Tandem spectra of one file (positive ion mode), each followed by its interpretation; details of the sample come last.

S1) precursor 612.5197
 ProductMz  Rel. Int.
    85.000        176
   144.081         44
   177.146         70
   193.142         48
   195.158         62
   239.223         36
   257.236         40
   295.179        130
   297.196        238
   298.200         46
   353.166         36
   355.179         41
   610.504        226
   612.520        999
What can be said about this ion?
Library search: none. No formula scored well. Fragments with one fitting formula: 144.081 C10H10N+. Retention time: 9.1 min.

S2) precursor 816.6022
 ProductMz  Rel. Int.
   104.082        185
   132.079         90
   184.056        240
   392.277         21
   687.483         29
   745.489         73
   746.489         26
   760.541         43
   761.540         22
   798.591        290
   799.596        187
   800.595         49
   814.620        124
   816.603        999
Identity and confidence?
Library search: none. No formula scored well. Neutral losses: H2O to 798.591. Fragments with one fitting formula: 104.082 C3H10N3O+. Retention time: 9.1 min.

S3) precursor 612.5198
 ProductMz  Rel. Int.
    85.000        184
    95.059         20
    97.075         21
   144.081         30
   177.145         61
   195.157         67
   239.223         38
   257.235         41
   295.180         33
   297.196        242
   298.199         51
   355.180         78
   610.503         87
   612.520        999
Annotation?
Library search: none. No formula scored well. Fragments with one fitting formula: 144.081 C10H10N+. Retention time: 9.2 min.

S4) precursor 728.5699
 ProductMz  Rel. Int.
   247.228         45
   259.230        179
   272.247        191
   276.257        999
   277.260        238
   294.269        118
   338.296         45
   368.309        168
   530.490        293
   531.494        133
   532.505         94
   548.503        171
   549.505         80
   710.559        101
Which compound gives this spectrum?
Best ion formula, uncertain: C41H78NO9+. A better scan would help confirm this. Some main peaks are unassigned, so the spectrum may be mixed. Retention time: 9.2 min.

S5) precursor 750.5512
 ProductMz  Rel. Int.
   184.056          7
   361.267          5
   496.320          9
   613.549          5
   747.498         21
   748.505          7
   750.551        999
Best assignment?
Best ion formula, uncertain: C41H77NNaO9+. Another ion of the same compound would help confirm this. Retention time: 9.2 min.

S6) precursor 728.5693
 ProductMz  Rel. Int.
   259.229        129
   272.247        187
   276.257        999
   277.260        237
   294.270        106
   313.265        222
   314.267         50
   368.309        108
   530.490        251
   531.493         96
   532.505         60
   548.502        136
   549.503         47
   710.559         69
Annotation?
Best ion formula, uncertain: C41H78NO9+. A better scan would help confirm this. Some main peaks are unassigned, so the spectrum may be mixed. Retention time: 9.3 min.

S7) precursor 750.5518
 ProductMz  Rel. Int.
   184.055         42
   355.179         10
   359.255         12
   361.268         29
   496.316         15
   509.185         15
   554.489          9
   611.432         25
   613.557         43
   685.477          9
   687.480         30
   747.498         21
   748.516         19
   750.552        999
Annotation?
Best ion formula, uncertain: C41H77NNaO9+. Another ion of the same compound would help confirm this. Retention time: 9.3 min.

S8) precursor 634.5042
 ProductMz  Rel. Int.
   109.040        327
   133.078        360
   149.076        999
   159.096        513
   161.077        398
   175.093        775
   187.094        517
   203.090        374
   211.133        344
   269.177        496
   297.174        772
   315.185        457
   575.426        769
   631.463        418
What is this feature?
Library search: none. No formula scored well. Fragments with one fitting formula: 109.040 C5H5N2O+. Retention time: 9.3 min.

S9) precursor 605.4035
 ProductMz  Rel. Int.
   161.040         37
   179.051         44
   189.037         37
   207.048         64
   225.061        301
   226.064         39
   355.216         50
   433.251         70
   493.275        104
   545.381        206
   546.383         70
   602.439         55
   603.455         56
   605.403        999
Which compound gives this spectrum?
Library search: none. No formula scored well. Neutral losses: C2H4O2 to 545.381. Retention time: 9.3 min.

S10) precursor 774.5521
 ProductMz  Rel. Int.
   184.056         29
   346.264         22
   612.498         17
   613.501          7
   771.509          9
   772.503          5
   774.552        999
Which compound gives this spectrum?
Best ion formula, uncertain: C43H77NNaO9+. A better scan would help confirm this. Estimated probability 0.84. Retention time: 9.3 min.

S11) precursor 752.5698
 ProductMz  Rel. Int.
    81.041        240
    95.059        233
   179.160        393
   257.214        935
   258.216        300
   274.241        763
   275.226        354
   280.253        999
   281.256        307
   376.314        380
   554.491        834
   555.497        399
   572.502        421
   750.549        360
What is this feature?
Best ion formula, uncertain: C43H78NO9+. Another ion of the same compound would help confirm this. Retention time: 9.4 min.

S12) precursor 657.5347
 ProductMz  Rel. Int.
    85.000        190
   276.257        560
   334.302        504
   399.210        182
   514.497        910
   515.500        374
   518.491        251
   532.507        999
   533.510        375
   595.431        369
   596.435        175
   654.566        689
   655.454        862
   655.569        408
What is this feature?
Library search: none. No formula scored well. Retention time: 9.4 min.

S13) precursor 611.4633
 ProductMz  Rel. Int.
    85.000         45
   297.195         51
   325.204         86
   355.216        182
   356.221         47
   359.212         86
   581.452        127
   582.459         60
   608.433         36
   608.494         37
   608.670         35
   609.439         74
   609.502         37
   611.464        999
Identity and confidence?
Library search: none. No formula scored well. Neutral losses: CH2O to 581.452. Retention time: 9.7 min.

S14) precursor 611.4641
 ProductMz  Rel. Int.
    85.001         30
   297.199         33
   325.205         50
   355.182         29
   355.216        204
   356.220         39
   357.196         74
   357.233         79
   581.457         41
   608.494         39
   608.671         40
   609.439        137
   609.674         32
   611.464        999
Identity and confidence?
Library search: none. No formula scored well. Retention time: 9.9 min.

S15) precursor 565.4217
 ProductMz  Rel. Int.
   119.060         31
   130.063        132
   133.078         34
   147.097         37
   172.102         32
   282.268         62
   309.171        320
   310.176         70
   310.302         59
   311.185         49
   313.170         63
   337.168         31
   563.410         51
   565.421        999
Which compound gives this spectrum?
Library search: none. No formula scored well. Retention time: 9.9 min.

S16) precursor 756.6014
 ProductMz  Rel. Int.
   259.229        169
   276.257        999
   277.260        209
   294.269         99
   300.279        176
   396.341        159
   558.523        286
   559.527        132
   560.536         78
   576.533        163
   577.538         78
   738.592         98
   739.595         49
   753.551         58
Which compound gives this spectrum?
Best ion formula, uncertain: C43H82NO9+. A better scan would help confirm this. Some main peaks are unassigned, so the spectrum may be mixed. Retention time: 9.9 min.

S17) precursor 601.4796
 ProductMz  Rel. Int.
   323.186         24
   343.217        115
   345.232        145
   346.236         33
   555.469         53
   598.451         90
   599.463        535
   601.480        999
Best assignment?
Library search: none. Ranked ion formulas (unconfirmed): C33H65N2O7+ (score 0.78, explains 56%). The first would be C33H64N2O7 as [M+H]+. Retention time: 9.9 min.

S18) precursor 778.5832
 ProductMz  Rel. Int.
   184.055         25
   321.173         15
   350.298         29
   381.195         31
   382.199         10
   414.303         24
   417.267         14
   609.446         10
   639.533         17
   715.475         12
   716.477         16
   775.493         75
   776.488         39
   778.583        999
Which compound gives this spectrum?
Best ion formula, uncertain: C43H81NNaO9+. Another ion of the same compound would help confirm this. Retention time: 9.9 min.

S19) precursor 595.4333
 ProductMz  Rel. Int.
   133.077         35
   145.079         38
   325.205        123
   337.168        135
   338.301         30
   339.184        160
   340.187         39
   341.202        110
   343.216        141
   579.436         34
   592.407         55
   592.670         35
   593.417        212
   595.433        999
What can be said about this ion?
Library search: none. No formula scored well. Retention time: 10.0 min.

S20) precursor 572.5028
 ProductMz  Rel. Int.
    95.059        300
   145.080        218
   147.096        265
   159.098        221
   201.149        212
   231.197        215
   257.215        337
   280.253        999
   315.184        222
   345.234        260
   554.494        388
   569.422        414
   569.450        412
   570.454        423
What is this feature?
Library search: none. No formula scored well. Retention time: 10.1 min.

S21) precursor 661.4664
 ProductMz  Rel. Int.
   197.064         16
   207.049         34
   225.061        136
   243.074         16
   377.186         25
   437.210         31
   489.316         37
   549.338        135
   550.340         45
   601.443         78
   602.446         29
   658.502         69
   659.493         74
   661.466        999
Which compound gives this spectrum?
Best ion formula, uncertain: C37H66NaO8+. Retention time: 10.2 min.

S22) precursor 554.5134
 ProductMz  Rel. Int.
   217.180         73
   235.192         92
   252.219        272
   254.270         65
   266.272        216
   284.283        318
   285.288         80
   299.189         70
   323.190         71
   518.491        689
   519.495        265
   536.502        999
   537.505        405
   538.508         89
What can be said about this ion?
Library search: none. No formula scored well. Neutral losses: H2O to 536.502, 2 H2O to 518.491. Retention time: 10.2 min.

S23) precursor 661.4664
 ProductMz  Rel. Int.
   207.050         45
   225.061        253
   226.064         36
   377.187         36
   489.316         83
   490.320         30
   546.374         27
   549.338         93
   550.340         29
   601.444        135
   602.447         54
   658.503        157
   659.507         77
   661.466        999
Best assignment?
Best ion formula, uncertain: C37H66NaO8+. Retention time: 10.2 min.

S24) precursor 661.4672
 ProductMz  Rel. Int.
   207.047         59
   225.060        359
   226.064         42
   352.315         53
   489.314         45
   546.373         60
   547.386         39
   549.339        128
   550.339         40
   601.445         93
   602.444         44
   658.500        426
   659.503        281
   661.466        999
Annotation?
Best ion formula, uncertain: C37H66NaO8+. Retention time: 10.3 min.

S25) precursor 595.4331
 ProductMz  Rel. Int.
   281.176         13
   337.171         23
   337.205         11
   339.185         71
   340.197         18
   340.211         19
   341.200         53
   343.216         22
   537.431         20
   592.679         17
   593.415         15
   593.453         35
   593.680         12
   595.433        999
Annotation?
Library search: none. No formula scored well. Retention time: 10.3 min.

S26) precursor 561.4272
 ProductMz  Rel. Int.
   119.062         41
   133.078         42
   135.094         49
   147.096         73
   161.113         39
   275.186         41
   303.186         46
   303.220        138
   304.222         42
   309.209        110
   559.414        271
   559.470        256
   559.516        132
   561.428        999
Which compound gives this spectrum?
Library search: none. No formula scored well. Retention time: 10.3 min.

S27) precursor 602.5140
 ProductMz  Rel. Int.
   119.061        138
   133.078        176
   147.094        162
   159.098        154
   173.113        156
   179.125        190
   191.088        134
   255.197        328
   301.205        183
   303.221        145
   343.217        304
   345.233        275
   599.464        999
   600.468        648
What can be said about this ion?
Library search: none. No formula scored well. Fragments with one fitting formula: 119.061 C7H7N2+. Retention time: 10.6 min.

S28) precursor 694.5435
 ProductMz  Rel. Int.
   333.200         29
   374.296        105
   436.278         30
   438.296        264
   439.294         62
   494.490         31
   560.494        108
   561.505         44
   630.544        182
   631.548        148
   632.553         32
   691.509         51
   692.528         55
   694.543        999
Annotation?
Likely inorganic or metal-containing ion. A better scan would help confirm this. Estimated probability 0.78. Retention time: 10.6 min.

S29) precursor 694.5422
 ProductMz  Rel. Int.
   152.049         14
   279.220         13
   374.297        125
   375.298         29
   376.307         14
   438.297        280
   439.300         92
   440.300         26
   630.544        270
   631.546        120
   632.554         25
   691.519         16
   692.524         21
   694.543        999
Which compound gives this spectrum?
Likely inorganic or metal-containing ion. A better scan would help confirm this. Estimated probability 0.68. Retention time: 10.6 min.

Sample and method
Organism: Sarcophyton glaucum
Acquired on: maXis
Setting: Wonder Channel
Extract: dichloromethane-methanol (1:1)
Latitude and longitude as deposited: 7.18 N, 134.36 E
Strain: S. glaucum clade F
Material: soft coral crude extract
Method: C18 reverse phase, ESI positive, maXis
Dataset: Sarcophyton coral samples from Palau
